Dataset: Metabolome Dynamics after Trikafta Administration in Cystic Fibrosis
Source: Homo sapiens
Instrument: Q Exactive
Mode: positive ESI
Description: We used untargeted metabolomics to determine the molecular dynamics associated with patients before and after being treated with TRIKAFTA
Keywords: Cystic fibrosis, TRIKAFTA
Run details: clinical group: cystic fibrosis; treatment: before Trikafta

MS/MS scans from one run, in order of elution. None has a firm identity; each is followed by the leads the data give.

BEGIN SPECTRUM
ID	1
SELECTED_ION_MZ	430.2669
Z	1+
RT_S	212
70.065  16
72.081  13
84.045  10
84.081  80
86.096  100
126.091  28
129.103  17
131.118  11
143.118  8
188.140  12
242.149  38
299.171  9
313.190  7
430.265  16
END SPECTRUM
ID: C19H36N5O6+; most likely C19H35N5O6 as [M+H]+. No structure assigned. This scan alone may not settle the call.
Fragment ions: m/z 430.265 precursor | m/z 299.171 C13H23N4O4+ | m/z 242.149 C11H20N3O3+ | m/z 188.140 C8H18N3O2+ | m/z 143.118 C7H15N2O+ | m/z 131.118 C6H15N2O+ | m/z 129.103 C6H13N2O+ | m/z 126.091 C7H12NO+ | m/z 86.096 C5H12N+ | m/z 84.081 C5H10N+ | m/z 84.045 C4H6NO+ | m/z 72.081 C4H10N+ | m/z 70.065 C4H8N+

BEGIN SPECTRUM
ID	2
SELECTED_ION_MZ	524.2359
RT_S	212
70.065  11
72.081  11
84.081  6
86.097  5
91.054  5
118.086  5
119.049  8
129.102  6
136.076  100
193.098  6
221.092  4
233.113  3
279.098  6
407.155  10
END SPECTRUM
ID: Best ion formula, uncertain: C23H34N5O9+.
Fragment ions: m/z 407.155 C18H23N4O7+ | m/z 279.098 C13H15N2O5+ | m/z 193.098 C10H13N2O2+ | m/z 136.076 C8H10NO+ | m/z 129.102 C6H13N2O+ | m/z 119.049 C8H7O+ | m/z 118.086 C5H12NO2+ | m/z 91.054 C7H7+ | m/z 86.097 C5H12N+ | m/z 84.081 C5H10N+ | m/z 72.081 C4H10N+ | m/z 70.065 C4H8N+

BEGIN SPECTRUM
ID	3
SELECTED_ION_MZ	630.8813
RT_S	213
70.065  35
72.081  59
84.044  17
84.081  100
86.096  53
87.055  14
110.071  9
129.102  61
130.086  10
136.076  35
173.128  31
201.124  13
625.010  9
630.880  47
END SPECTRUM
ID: Low-mass fragments fit 136.076 C8H10NO+, 129.102 C6H13N2O+, 110.071 C5H8N3+, 87.055 C3H7N2O+, 86.096 C5H12N+, 84.081 C5H10N+, 84.044 C4H6NO+, 72.081 C4H10N+, 70.065 C4H8N+. Possible markers: 136.076 (tyrosine immonium), 86.096 (leucine or isoleucine immonium), 84.081 (lysine or pipecolate immonium).

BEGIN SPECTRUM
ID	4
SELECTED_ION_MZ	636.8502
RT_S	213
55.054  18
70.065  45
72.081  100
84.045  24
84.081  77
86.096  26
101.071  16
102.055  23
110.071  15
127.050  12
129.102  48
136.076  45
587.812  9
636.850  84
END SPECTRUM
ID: Low-mass fragments fit 136.076 C8H10NO+, 129.102 C6H13N2O+, 127.050 C5H7N2O2+, 110.071 C5H8N3+, 102.055 C4H8NO2+, 101.071 C4H9N2O+, 86.096 C5H12N+, 84.081 C5H10N+, 84.045 C4H6NO+, 72.081 C4H10N+, 70.065 C4H8N+, 55.054 C4H7+. Possible markers: 136.076 (tyrosine immonium), 86.096 (leucine or isoleucine immonium), 84.081 (lysine or pipecolate immonium).

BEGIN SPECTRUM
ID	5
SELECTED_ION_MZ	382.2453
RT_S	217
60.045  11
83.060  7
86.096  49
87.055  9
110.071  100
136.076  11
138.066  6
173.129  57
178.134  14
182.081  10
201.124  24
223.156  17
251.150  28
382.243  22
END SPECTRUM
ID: Tentatively CCC(C)C(NC(=O)C(NC(=O)C(N)Cc1cnc[nH]1)C(C)CC)C(=O)O or a related isomer (C18H31N5O4, [M+H]+). Class: Polypeptides.
Ranked candidates for C18H31N5O4 [M+H]+: CCC(C)C(NC(=O)C(NC(=O)C(N)Cc1cnc[nH]1)C(C)CC)C(=O)O: 0.06 | CC(C)CC(NC(=O)C(CC(C)C)NC(=O)C(N)Cc1cnc[nH]1)C(=O)O: 0.05 | CCC(C)C(NC(=O)C(CC(C)C)NC(=O)C(N)Cc1cnc[nH]1)C(=O)O: 0.04 | CCC(C)C(NC(=O)C(N)Cc1cnc[nH]1)C(=O)NC(CC(C)C)C(=O)O: 0.04 | other: 0.81
Fragment ions: m/z 382.243 precursor | m/z 251.150 C12H19N4O2+ | m/z 223.156 C11H19N4O+ | m/z 201.124 C9H17N2O3+ | m/z 182.081 C9H12NO3+ | m/z 178.134 C10H16N3+ | m/z 173.129 C8H17N2O2+ | m/z 138.066 C6H8N3O+ | m/z 136.076 C8H10NO+ | m/z 110.071 C5H8N3+ | m/z 87.055 C3H7N2O+ | m/z 86.096 C5H12N+ | m/z 83.060 C4H7N2+ | m/z 60.045 C2H6NO+

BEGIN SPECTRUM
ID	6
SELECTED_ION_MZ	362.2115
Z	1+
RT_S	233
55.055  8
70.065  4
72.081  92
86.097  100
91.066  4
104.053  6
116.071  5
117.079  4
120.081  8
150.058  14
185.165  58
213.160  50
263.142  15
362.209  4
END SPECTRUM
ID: C16H32N3O4S+; most likely C16H31N3O4S as [M+H]+. No structure assigned. Class: Polypeptides.
Ranked candidates for C16H31N3O4S [M+H]+: Ile-Val-Met, CCC(C)C(N)C(=O)NC(C(=O)NC(CCSC)C(=O)O)C(C)C: 0.19 | Leu-Val-Met, CSCCC(NC(=O)C(NC(=O)C(N)CC(C)C)C(C)C)C(=O)O: 0.05 | Val-Ile-Met, CCC(C)C(NC(=O)C(N)C(C)C)C(=O)NC(CCSC)C(=O)O: 0.04 | other: 0.72
Fragment ions: m/z 362.209 precursor | m/z 263.142 C11H23N2O3S+ | m/z 213.160 C11H21N2O2+ | m/z 185.165 C10H21N2O+ | m/z 150.058 C5H12NO2S+ | m/z 120.081 C8H10N+ | m/z 116.071 C5H10NO2+ | m/z 104.053 C4H10NS+ | m/z 86.097 C5H12N+ | m/z 72.081 C4H10N+ | m/z 70.065 C4H8N+ | m/z 55.055 C4H7+

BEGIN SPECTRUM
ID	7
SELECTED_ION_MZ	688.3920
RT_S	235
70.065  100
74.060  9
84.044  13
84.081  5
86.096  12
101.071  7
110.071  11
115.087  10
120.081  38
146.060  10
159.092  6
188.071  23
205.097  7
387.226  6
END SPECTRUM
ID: Low-mass fragments fit 159.092 C10H11N2+, 120.081 C8H10N+, 115.087 C5H11N2O+, 110.071 C5H8N3+, 101.071 C4H9N2O+, 86.096 C5H12N+, 84.081 C5H10N+, 84.044 C4H6NO+, 74.060 C3H8NO+, 70.065 C4H8N+. Possible markers: 120.081 (phenylalanine immonium), 70.065 (proline immonium).

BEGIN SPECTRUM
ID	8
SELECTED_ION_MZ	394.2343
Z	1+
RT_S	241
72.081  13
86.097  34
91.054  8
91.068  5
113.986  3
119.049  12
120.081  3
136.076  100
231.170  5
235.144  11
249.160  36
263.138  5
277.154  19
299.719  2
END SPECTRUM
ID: Tentatively Tyr-Leu-Val, CC(C)CC(NC(=O)C(N)Cc1ccc(O)cc1)C(=O)NC(C(=O)O)C(C)C or a related isomer (C20H31N3O5, [M+H]+). Class: Carboxylic acids and derivatives.
Ranked candidates for C20H31N3O5 [M+H]+: Tyr-Leu-Val, CC(C)CC(NC(=O)C(N)Cc1ccc(O)cc1)C(=O)NC(C(=O)O)C(C)C: 0.35 | Tyr-Ile-Val, CCC(C)C(NC(=O)C(N)Cc1ccc(O)cc1)C(=O)NC(C(=O)O)C(C)C: 0.05 | Tyr-Val-Leu, CC(C)CC(NC(=O)C(NC(=O)C(N)Cc1ccc(O)cc1)C(C)C)C(=O)O: 0.04 | other: 0.56
Fragment ions: m/z 277.154 C15H21N2O3+ | m/z 263.138 C14H19N2O3+ | m/z 249.160 C14H21N2O2+ | m/z 235.144 C13H19N2O2+ | m/z 231.170 C11H23N2O3+ | m/z 136.076 C8H10NO+ | m/z 119.049 C8H7O+ | m/z 91.054 C7H7+ | m/z 86.097 C5H12N+ | m/z 72.081 C4H10N+

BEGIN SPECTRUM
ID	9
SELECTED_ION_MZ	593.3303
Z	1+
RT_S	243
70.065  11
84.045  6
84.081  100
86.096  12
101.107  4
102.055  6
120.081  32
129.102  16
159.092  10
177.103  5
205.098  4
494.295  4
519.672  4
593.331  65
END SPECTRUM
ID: Best ion formula, uncertain: C28H45N6O8+. Another ion of the same compound would help confirm this.
Fragment ions: m/z 593.331 precursor | m/z 205.098 C11H13N2O2+ | m/z 177.103 C10H13N2O+ | m/z 159.092 C10H11N2+ | m/z 129.102 C6H13N2O+ | m/z 120.081 C8H10N+ | m/z 102.055 C4H8NO2+ | m/z 86.096 C5H12N+ | m/z 84.081 C5H10N+ | m/z 84.045 C4H6NO+ | m/z 70.065 C4H8N+

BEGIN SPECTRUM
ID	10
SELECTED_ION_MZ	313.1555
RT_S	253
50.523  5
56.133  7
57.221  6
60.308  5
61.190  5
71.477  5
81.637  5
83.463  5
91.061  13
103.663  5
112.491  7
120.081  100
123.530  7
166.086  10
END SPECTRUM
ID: Tentatively Phe-Phe, NC(Cc1ccccc1)C(=O)NC(Cc1ccccc1)C(=O)O or a related isomer (C18H20N2O3, [M+H]+). Class: Carboxylic acids and derivatives.
Ranked candidates for C18H20N2O3 [M+H]+: Phe-Phe, NC(Cc1ccccc1)C(=O)NC(Cc1ccccc1)C(=O)O: 0.44 | Cc1ccc(NC(=O)NC(Cc2ccccc2)C(=O)O)cc1C: 0.10 | Cc1cccc(NC(=O)NC(Cc2ccccc2)C(=O)O)c1C: 0.04 | other: 0.42
Fragment ions: m/z 166.086 C9H12NO2+ | m/z 120.081 C8H10N+

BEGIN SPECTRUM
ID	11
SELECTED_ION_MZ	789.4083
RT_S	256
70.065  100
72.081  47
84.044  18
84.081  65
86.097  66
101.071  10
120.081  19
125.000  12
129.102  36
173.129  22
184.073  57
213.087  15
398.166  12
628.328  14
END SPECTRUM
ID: Low-mass fragments fit 173.129 C8H17N2O2+, 129.102 C6H13N2O+, 120.081 C8H10N+, 101.071 C4H9N2O+, 86.097 C5H12N+, 84.081 C5H10N+, 84.044 C4H6NO+, 72.081 C4H10N+, 70.065 C4H8N+. Possible markers: 120.081 (phenylalanine immonium), 84.081 (lysine or pipecolate immonium), 84.044 (glutamate or glutamine fragment).

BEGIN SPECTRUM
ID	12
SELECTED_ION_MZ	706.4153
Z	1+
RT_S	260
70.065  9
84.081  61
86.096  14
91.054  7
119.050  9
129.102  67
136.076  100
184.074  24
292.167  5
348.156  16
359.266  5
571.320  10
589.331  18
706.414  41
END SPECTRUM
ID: Low-mass fragments fit 136.076 C8H10NO+, 129.102 C6H13N2O+, 91.054 C7H7+, 86.096 C5H12N+, 84.081 C5H10N+, 70.065 C4H8N+. Possible markers: 136.076 (tyrosine immonium), 84.081 (lysine or pipecolate immonium).

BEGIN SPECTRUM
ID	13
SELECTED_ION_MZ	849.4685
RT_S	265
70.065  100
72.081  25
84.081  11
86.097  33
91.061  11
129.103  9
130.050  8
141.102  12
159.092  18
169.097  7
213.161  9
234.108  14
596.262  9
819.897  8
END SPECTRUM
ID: Low-mass fragments fit 159.092 C10H11N2+, 141.102 C7H13N2O+, 130.050 C5H8NO3+, 129.103 C6H13N2O+, 86.097 C5H12N+, 84.081 C5H10N+, 72.081 C4H10N+, 70.065 C4H8N+. Possible markers: 159.092 (tryptophan immonium), 86.097 (leucine or isoleucine immonium), 70.065 (proline immonium).

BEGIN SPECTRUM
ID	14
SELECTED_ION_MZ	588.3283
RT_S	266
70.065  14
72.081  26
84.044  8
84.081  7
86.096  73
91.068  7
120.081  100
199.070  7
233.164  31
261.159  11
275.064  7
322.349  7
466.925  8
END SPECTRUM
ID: Tentative formulas, best first: C31H46N3O8+ (85% of fragment height). Low-mass fragments fit 120.081 C8H10N+, 86.096 C5H12N+, 84.081 C5H10N+, 84.044 C4H6NO+, 72.081 C4H10N+, 70.065 C4H8N+. Possible markers: 120.081 (phenylalanine immonium), 86.096 (leucine or isoleucine immonium).

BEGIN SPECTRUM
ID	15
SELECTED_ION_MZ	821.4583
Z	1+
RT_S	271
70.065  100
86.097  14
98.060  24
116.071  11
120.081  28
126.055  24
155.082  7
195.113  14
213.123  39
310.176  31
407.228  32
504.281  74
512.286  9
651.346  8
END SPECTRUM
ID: C42H61N8O9+; most likely C42H60N8O9 as [M+H]+. No structure assigned. Class: Polypeptides.
Fragment ions: m/z 504.281 C25H38N5O6+ | m/z 310.176 C15H24N3O4+ | m/z 213.123 C10H17N2O3+ | m/z 195.113 C10H15N2O2+ | m/z 155.082 C7H11N2O2+ | m/z 126.055 C6H8NO2+ | m/z 120.081 C8H10N+ | m/z 116.071 C5H10NO2+ | m/z 98.060 C5H8NO+ | m/z 86.097 C5H12N+ | m/z 70.065 C4H8N+
